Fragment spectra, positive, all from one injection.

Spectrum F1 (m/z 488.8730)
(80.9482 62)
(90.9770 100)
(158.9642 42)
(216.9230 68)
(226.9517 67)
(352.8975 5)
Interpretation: Reads as inorganic or metal-containing ion. Estimated probability 0.80. Retention time: 85 s.

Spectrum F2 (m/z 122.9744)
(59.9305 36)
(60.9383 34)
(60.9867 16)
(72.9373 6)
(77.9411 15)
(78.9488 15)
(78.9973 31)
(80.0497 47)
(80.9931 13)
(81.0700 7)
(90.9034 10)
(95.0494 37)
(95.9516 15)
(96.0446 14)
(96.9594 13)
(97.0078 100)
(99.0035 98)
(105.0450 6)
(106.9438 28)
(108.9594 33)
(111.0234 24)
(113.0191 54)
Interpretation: No annotation. Retention time: 1351 s.

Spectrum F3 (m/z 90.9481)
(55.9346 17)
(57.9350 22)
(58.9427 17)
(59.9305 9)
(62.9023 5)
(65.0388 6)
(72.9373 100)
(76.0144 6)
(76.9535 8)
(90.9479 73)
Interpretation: Mass differences fit H2O to 72.9373. Retention time: 1357 s.

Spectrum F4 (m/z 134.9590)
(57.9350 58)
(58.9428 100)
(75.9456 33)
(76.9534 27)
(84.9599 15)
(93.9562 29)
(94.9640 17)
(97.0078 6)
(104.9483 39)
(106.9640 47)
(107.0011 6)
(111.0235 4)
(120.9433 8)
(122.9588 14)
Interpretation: Reads as inorganic or metal-containing ion. Estimated probability 0.80. Retention time: 1486 s.

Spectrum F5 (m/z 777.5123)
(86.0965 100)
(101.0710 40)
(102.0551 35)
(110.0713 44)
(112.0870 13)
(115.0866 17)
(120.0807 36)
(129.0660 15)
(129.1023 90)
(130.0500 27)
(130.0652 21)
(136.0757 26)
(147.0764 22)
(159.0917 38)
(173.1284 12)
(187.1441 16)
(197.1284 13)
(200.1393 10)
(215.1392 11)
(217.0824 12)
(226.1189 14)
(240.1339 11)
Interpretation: No annotation. Retention time: 1734 s.

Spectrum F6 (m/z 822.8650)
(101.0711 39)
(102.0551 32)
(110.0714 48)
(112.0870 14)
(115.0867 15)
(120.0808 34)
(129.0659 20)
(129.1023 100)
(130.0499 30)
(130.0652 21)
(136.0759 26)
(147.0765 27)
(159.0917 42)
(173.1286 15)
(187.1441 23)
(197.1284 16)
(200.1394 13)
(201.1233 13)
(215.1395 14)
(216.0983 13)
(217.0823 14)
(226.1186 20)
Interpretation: No annotation. Retention time: 1738 s.

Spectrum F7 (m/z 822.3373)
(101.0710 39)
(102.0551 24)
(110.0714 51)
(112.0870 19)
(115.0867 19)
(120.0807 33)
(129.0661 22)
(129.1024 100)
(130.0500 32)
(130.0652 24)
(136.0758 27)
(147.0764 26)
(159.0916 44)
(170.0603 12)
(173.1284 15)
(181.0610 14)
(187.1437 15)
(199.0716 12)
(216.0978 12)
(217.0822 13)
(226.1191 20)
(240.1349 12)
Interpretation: Unknown. Retention time: 1738 s.

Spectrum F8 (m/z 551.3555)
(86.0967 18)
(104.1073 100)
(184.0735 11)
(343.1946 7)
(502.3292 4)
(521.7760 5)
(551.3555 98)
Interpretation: Unknown. Retention time: 1841 s.

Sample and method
Source: Mus musculus
Acquired on: Orbitrap ID-X
Preparation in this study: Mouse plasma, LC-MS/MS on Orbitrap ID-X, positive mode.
Material: plasma
Treatment: untreated control
Method: positive mode, Orbitrap ID-X
Data set: Snake Metabolomics bothrops Daboia
